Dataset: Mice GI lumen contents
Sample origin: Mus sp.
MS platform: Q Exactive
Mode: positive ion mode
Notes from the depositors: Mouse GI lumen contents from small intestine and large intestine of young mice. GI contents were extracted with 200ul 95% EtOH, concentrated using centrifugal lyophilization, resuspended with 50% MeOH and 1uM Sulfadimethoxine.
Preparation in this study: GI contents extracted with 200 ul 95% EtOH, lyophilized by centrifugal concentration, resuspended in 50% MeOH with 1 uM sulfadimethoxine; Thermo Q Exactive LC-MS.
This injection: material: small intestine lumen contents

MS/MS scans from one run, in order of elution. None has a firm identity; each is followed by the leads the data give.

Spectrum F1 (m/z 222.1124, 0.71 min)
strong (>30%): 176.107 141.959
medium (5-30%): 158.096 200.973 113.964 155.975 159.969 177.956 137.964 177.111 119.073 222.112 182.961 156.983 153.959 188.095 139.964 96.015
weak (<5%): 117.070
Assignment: C12H16NO3+; most likely C12H15NO3 as [M+H]+. No structure assigned. Some main peaks are unassigned, so the spectrum may be mixed.

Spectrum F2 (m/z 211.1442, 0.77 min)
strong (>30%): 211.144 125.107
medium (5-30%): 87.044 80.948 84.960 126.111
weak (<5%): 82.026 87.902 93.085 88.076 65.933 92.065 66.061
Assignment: Ion formula probably C11H19N2O2+. (p = 0.82).
Fragment ions: 87.044 = C4H7O2+ | 88.076 = C4H10NO+ | 125.107 = C7H13N2+ | 211.144 = C11H19N2O2+ (precursor)

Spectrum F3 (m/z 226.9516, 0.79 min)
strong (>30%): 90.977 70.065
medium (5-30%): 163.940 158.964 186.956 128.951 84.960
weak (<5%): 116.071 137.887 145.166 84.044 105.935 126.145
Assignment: Likely inorganic or metal-containing ion. (p = 0.80)
